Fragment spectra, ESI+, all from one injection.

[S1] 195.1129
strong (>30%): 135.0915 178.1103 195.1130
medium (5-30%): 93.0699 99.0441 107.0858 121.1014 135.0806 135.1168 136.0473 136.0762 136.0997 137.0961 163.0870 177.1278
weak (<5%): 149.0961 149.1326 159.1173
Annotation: C10H15N2O2+; most likely C10H14N2O2 as [M+H]+. No structure assigned. Retention time: 422 s.
Peaks:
- 93.0699 = C7H9+
- 99.0441 = C5H7O2+ loss of C5H8N2
- 107.0858 = C8H11+ loss of C2H4N2O2
- 121.1014 = C9H13+ loss of CH2N2O2
- 135.0806 = C9H11O+ loss of CH4N2O
- 135.0915 = C8H11N2+ loss of C2H4O2
- 136.0762 = C8H10NO+ loss of C2H5NO
- 136.0997 = C8H12N2+•
- 137.0961 = C9H13O+ loss of CH2N2O
- 163.0870 = C9H11N2O+ loss of CH4O
- 178.1103 = C10H14N2O+•
- 195.1130 = precursor

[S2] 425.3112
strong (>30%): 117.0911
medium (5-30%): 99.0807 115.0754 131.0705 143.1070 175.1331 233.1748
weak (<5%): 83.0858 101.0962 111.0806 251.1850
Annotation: Tentatively PPG (7), CC(O)COC(C)COC(C)COC(C)COC(C)COC(C)COC(C)CO (C21H44O8, [M+H]+). Class: Organooxygen compounds. Retention time: 423 s.
Peaks:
- 99.0807 = C6H11O+
- 115.0754 = C6H11O2+
- 117.0911 = C6H13O2+
- 131.0705 = C6H11O3+
- 143.1070 = C8H15O2+
- 175.1331 = C9H19O3+
- 233.1748 = C12H25O4+
Candidates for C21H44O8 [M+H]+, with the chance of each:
- PPG (7), CC(O)COC(C)COC(C)COC(C)COC(C)COC(C)COC(C)CO, p=0.68
- CC(O)COCC(C)OCC(C)OCC(C)OCC(C)OCC(C)OCC(C)O, p=0.07
- OCCCOCCCOCCCOCCCOCCCOCCCOCCCO, p=0.06
- not listed, p=0.19

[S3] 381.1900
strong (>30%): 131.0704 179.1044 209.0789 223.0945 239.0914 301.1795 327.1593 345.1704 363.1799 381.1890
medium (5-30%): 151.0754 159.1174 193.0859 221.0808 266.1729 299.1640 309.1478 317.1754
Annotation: C20H29O7+; most likely C20H28O7 as [M+H]+. No structure assigned. This scan alone may not settle the call. Retention time: 424 s.
Peaks:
- 131.0704 = C6H11O3+
- 151.0754 = C9H11O2+
- 159.1174 = C12H15+
- 193.0859 = C11H13O3+
- 221.0808 = C12H13O4+
- 239.0914 = C12H15O5+
- 299.1640 = C19H23O3+ loss of CH6O4
- 301.1795 = C19H25O3+ loss of CH4O4
- 309.1478 = C20H21O3+ loss of H8O4
- 317.1754 = C19H25O4+ loss of CH2O2 + H2O
- 327.1593 = C20H23O4+ loss of 3 H2O
- 345.1704 = C20H25O5+ loss of 2 H2O
- 363.1799 = C20H27O6+ loss of H2O
- 381.1890 = precursor

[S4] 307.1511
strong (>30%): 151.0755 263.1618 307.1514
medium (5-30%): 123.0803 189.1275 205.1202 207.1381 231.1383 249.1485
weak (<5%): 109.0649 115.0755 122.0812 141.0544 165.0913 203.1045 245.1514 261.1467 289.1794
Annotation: C15H24NaO5+; most likely C15H24O5 as [M+Na]+. No structure assigned. This scan alone may not settle the call. Retention time: 424 s.
Peaks:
- 109.0649 = C7H9O+
- 123.0803 = C8H11O+
- 141.0544 = C7H9O3+
- 151.0755 = C9H11O2+
- 189.1275 = C13H17O+
- 203.1045 = C11H16NaO2+
- 205.1202 = C11H18NaO2+
- 207.1381 = C13H19O2+
- 231.1383 = C15H19O2+ loss of H5NaO3
- 245.1514 = C14H22NaO2+ loss of CH2O3
- 249.1485 = C15H21O3+ loss of H3NaO2
- 263.1618 = C14H24NaO3+ loss of CO2
- 307.1514 = precursor

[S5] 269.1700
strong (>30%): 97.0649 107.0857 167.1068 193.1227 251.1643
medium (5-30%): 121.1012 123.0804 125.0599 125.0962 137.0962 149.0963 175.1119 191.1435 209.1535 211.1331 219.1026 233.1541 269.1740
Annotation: Small ions: 149.0963 C10H13O+, 137.0962 C9H13O+, 125.0962 C8H13O+, 123.0804 C8H11O+, 121.1012 C9H13+, 107.0857 C8H11+, 97.0649 C6H9O+. Retention time: 425 s.

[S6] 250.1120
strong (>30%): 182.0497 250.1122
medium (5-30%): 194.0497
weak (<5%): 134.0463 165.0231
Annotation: Tentatively N-(3-methylbut-2-enyl)-2-methylsulfanyl-7H-purin-6-amine, CSc1nc(NCC=C(C)C)c2[nH]cnc2n1 (C11H15N5S, [M+H]+). Retention time: 428 s.
Peaks:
- 182.0497 = C6H8N5S+ loss of C5H8
- 194.0497 = C7H8N5S+ loss of C4H8
- 250.1122 = precursor
Candidates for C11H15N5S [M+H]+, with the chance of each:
- N-(3-methylbut-2-enyl)-2-methylsulfanyl-7H-purin-6-amine, CSc1nc(NCC=C(C)C)c2[nH]cnc2n1, p=0.61
- not listed, p=0.39

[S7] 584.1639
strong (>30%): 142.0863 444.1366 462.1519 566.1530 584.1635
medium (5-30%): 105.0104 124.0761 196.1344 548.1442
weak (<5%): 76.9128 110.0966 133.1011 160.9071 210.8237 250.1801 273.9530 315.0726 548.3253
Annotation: Mass differences fit H2O to 566.1530, 2 H2O to 548.1442. Small ions: 142.0863 C7H12NO2+, 133.1011 C10H13+, 124.0761 C7H10NO+, 110.0966 C7H12N+. Retention time: 428 s.

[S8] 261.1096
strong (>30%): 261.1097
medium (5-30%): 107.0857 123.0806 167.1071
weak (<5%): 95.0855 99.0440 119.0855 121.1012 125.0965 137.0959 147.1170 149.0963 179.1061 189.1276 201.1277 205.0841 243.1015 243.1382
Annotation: C13H18NaO4+; most likely C13H18O4 as [M+Na]+. No structure assigned. Retention time: 429 s.
Peaks:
- 95.0855 = C7H11+
- 99.0440 = C5H7O2+
- 107.0857 = C8H11+
- 119.0855 = C9H11+
- 121.1012 = C9H13+
- 123.0806 = C8H11O+
- 125.0965 = C8H13O+
- 137.0959 = C9H13O+
- 147.1170 = C11H15+
- 149.0963 = C10H13O+
- 167.1071 = C10H15O2+ loss of C3H3NaO2
- 179.1061 = C11H15O2+ loss of C2H3NaO2
- 205.0841 = C10H14NaO3+ loss of C3H4O
- 261.1097 = precursor

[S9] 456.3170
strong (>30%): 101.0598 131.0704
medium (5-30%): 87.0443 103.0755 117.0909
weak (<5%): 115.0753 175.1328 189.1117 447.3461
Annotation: C21H46NO9+; most likely C21H42O9 as [M+NH4]+. No structure assigned. Retention time: 431 s.
Peaks:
- 87.0443 = C4H7O2+
- 101.0598 = C5H9O2+
- 103.0755 = C5H11O2+
- 117.0909 = C6H13O2+
- 131.0704 = C6H11O3+

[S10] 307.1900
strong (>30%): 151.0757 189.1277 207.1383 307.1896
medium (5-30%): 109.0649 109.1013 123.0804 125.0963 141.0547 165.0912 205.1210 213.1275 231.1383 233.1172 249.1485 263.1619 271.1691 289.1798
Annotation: Ion formula C18H27O4+; adduct and structure open. This scan alone may not settle the call. Retention time: 431 s.
Peaks:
- 109.0649 = C7H9O+
- 109.1013 = C8H13+
- 123.0804 = C8H11O+
- 125.0963 = C8H13O+
- 141.0547 = C7H9O3+
- 151.0757 = C9H11O2+
- 165.0912 = C10H13O2+
- 189.1277 = C13H17O+
- 207.1383 = C13H19O2+
- 213.1275 = C15H17O+ loss of C3H10O3
- 231.1383 = C15H19O2+ loss of C3H8O2
- 233.1172 = C14H17O3+ loss of C4H10O
- 249.1485 = C15H21O3+ loss of C3H6O
- 271.1691 = C18H23O2+ loss of 2 H2O
- 289.1798 = C18H25O3+ loss of H2O
- 307.1896 = precursor

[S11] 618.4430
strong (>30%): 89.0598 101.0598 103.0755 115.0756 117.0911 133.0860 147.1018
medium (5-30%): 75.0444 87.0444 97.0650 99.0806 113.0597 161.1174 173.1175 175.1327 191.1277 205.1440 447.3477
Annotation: C29H64NO12+; most likely C29H60O12 as [M+NH4]+. No structure assigned. Class: Organooxygen compounds. Retention time: 431 s.
Peaks:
- 75.0444 = C3H7O2+
- 87.0444 = C4H7O2+
- 89.0598 = C4H9O2+
- 97.0650 = C6H9O+
- 99.0806 = C6H11O+
- 101.0598 = C5H9O2+
- 103.0755 = C5H11O2+
- 113.0597 = C6H9O2+
- 115.0756 = C6H11O2+
- 117.0911 = C6H13O2+
- 133.0860 = C6H13O3+
- 147.1018 = C7H15O3+
- 161.1174 = C8H17O3+
- 173.1175 = C9H17O3+
- 175.1327 = C9H19O3+
- 191.1277 = C9H19O4+
- 205.1440 = C10H21O4+

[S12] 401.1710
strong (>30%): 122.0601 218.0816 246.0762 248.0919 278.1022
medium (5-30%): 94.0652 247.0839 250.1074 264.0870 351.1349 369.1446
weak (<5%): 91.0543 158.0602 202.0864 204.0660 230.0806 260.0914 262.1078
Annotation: C21H25N2O6+; most likely C21H24N2O6 as [M+H]+. No structure assigned. Retention time: 434 s.
Peaks:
- 94.0652 = C6H8N+
- 122.0601 = C7H8NO+
- 218.0816 = C12H12NO3+
- 230.0806 = C13H12NO3+
- 246.0762 = C13H12NO4+
- 247.0839 = C13H13NO4+•
- 248.0919 = C13H14NO4+
- 250.1074 = C13H16NO4+
- 264.0870 = C13H14NO5+
- 278.1022 = C14H16NO5+
- 351.1349 = C20H19N2O4+ loss of CH6O2
- 369.1446 = C20H21N2O5+ loss of CH4O

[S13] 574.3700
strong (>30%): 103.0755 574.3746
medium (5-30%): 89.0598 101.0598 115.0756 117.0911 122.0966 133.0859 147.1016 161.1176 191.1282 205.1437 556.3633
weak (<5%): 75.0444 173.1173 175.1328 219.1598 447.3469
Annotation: Small ions: 161.1176 C8H17O3+, 147.1016 C7H15O3+, 133.0859 C6H13O3+, 122.0966 C8H12N+, 117.0911 C6H13O2+, 115.0756 C6H11O2+, 103.0755 C5H11O2+, 101.0598 C5H9O2+, 89.0598 C4H9O2+, 75.0444 C3H7O2+. Commonly read as 133.0859 (polyethylene glycol unit), 89.0598 (polyethylene glycol unit), though other structures fit. Tentative formulas, best first: C31H53NNaO7+ (score 0.27, explains 100%); C28H52N3O9+ (score 0.19, explains 95%). Retention time: 435 s.

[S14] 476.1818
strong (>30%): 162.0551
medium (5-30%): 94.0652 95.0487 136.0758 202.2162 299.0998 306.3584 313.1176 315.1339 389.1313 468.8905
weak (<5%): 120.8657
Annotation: Ion formula probably C26H26N3O6+. Retention time: 436 s.
Peaks:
- 94.0652 = C6H8N+
- 95.0487 = C6H7O+
- 136.0758 = C8H10NO+
- 162.0551 = C9H8NO2+
- 313.1176 = C17H17N2O4+
- 315.1339 = C17H19N2O4+

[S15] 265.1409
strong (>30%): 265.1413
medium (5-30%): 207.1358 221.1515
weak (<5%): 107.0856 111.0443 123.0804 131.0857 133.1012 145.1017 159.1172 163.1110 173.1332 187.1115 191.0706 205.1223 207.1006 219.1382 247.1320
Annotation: C13H22NaO4+; most likely C13H22O4 as [M+Na]+. No structure assigned. This scan alone may not settle the call. Retention time: 437 s.
Peaks:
- 107.0856 = C8H11+
- 111.0443 = C6H7O2+
- 123.0804 = C8H11O+
- 131.0857 = C10H11+
- 133.1012 = C10H13+
- 145.1017 = C11H13+
- 159.1172 = C12H15+
- 163.1110 = C11H15O+
- 173.1332 = C13H17+ loss of H5NaO4
- 187.1115 = C13H15O+ loss of H7NaO3
- 205.1223 = C13H17O2+ loss of H5NaO2
- 207.1358 = C11H20NaO2+ loss of C2H2O2
- 221.1515 = C12H22NaO2+ loss of CO2
- 265.1413 = precursor

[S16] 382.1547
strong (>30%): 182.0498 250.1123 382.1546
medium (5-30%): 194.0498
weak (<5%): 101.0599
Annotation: [M+H]+ of C16H23N5O4S, probably CSc1nc(NCC=C(C)C)c2ncn(C3OC(CO)C(O)C3O)c2n1. Class: Purine nucleosides. Retention time: 437 s.
Peaks:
- 182.0498 = C6H8N5S+
- 194.0498 = C7H8N5S+
- 250.1123 = C11H16N5S+ (piece *n1cnc2c(NCC=C(C)C)nc(SC)nc21)
- 382.1546 = precursor
Candidates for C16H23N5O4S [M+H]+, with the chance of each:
- CSc1nc(NCC=C(C)C)c2ncn(C3OC(CO)C(O)C3O)c2n1, p=0.77
- not listed, p=0.23

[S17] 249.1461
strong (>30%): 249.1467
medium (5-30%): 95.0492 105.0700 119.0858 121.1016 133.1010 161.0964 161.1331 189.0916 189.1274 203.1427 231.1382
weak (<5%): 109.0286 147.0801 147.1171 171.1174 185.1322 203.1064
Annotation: Small ions: 121.1016 C9H13+, 95.0492 C6H7O+. Retention time: 438 s.

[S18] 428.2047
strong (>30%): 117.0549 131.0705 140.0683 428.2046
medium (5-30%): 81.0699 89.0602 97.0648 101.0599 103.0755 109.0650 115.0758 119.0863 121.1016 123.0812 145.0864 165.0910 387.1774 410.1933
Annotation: C22H31NNaO6+; most likely C22H31NO6 as [M+Na]+. No structure assigned. This scan alone may not settle the call. Retention time: 438 s.
Peaks:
- 81.0699 = C6H9+
- 97.0648 = C6H9O+
- 101.0599 = C5H9O2+
- 103.0755 = C5H11O2+
- 109.0650 = C7H9O+
- 115.0758 = C6H11O2+
- 117.0549 = C5H9O3+
- 119.0863 = C9H11+
- 121.1016 = C9H13+
- 123.0812 = C8H11O+
- 131.0705 = C6H11O3+
- 140.0683 = C5H11NNaO2+
- 145.0864 = C7H13O3+
- 165.0910 = C10H13O2+
- 387.1774 = C20H28NaO6+ loss of C2H3N
- 410.1933 = C22H29NNaO5+ loss of H2O
- 428.2046 = precursor

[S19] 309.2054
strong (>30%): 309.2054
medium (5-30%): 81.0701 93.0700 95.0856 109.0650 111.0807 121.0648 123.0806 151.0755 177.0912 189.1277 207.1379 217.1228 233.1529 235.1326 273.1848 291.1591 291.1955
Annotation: Ion formula probably C18H29O4+. This scan alone may not settle the call. Retention time: 439 s.
Peaks:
- 81.0701 = C6H9+
- 93.0700 = C7H9+
- 95.0856 = C7H11+
- 109.0650 = C7H9O+
- 111.0807 = C7H11O+
- 121.0648 = C8H9O+
- 123.0806 = C8H11O+
- 151.0755 = C9H11O2+
- 177.0912 = C11H13O2+
- 189.1277 = C13H17O+
- 207.1379 = C13H19O2+
- 233.1529 = C15H21O2+ loss of C3H8O2
- 235.1326 = C14H19O3+ loss of C4H10O
- 273.1848 = C18H25O2+ loss of 2 H2O
- 291.1955 = C18H27O3+ loss of H2O
- 309.2054 = precursor

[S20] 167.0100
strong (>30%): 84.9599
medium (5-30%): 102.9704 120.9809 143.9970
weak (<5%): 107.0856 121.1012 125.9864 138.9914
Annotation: Probably not a sample metabolite as such: calcium adduct ion, CaC3H8N2O2Na+. Retention time: 441 s.

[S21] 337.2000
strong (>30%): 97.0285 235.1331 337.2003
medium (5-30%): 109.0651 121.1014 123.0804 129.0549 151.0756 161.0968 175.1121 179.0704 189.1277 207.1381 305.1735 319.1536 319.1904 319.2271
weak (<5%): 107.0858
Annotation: C19H29O5+; most likely C19H28O5 as [M+H]+. No structure assigned. Retention time: 441 s.
Peaks:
- 97.0285 = C5H5O2+
- 107.0858 = C8H11+
- 109.0651 = C7H9O+
- 121.1014 = C9H13+
- 123.0804 = C8H11O+
- 129.0549 = C6H9O3+
- 151.0756 = C9H11O2+
- 161.0968 = C11H13O+
- 175.1121 = C12H15O+
- 179.0704 = C10H11O3+
- 189.1277 = C13H17O+
- 207.1381 = C13H19O2+
- 235.1331 = C14H19O3+
- 319.1904 = C19H27O4+ loss of H2O
- 337.2003 = precursor

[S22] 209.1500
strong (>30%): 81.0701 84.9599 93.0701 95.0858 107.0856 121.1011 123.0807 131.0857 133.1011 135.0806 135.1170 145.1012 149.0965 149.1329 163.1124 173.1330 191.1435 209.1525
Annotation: Unassigned. Retention time: 442 s.

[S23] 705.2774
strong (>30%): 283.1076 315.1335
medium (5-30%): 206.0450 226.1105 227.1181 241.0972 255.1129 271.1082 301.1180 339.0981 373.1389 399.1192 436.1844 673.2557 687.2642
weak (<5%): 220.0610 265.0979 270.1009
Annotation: C36H41N4O11+; most likely C36H40N4O11 as [M+H]+. No structure assigned. Retention time: 443 s.
Peaks:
- 206.0450 = C10H8NO4+
- 220.0610 = C11H10NO4+
- 227.1181 = C14H15N2O+
- 241.0972 = C14H13N2O2+
- 255.1129 = C15H15N2O2+
- 265.0979 = C16H13N2O2+
- 271.1082 = C15H15N2O3+
- 283.1076 = C16H15N2O3+
- 301.1180 = C16H17N2O4+
- 315.1335 = C17H19N2O4+
- 339.0981 = C18H15N2O5+
- 373.1389 = C19H21N2O6+
- 399.1192 = C20H19N2O7+
- 687.2642 = C36H39N4O10+ loss of H2O

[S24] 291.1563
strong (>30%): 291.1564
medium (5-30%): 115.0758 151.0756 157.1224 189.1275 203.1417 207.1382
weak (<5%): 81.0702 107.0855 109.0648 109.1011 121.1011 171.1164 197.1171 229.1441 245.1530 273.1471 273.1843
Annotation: C15H24NaO4+; most likely C15H24O4 as [M+Na]+. No structure assigned. Retention time: 444 s.
Peaks:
- 81.0702 = C6H9+
- 107.0855 = C8H11+
- 109.0648 = C7H9O+
- 109.1011 = C8H13+
- 115.0758 = C6H11O2+
- 121.1011 = C9H13+
- 151.0756 = C9H11O2+
- 157.1224 = C9H17O2+
- 171.1164 = C13H15+
- 189.1275 = C13H17O+
- 197.1171 = C11H17O3+ loss of C4H7NaO
- 203.1417 = C12H20NaO+ loss of C3H4O3
- 207.1382 = C13H19O2+ loss of C2H5NaO2
- 229.1441 = C12H21O4+ loss of C3H3Na
- 273.1471 = C15H22NaO3+ loss of H2O
- 291.1564 = precursor

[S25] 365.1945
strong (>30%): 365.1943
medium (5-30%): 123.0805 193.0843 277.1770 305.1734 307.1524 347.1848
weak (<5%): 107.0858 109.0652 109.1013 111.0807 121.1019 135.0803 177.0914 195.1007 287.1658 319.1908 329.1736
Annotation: Ion formula probably C18H30NaO6+. This scan alone may not settle the call. Retention time: 449 s.
Peaks:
- 107.0858 = C8H11+
- 109.0652 = C7H9O+
- 109.1013 = C8H13+
- 111.0807 = C7H11O+
- 121.1019 = C9H13+
- 123.0805 = C8H11O+
- 135.0803 = C9H11O+
- 177.0914 = C11H13O2+
- 193.0843 = C9H14NaO3+
- 277.1770 = C15H26NaO3+ loss of C3H4O3
- 287.1658 = C18H23O3+ loss of H7NaO3
- 305.1734 = C16H26NaO4+ loss of C2H4O2
- 307.1524 = C15H24NaO5+ loss of C3H6O
- 347.1848 = C18H28NaO5+ loss of H2O
- 365.1943 = precursor

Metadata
Sample origin: Pseudo-nitzschia delicatissima
Mass spectrometer: Q-Exactive
Preparation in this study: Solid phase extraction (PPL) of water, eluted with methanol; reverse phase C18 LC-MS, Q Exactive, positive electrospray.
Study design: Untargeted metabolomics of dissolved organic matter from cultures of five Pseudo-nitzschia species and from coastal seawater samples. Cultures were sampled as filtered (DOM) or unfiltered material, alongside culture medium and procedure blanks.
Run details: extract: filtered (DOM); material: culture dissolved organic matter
Project: Pseudonitzschia Metabolomes
Repository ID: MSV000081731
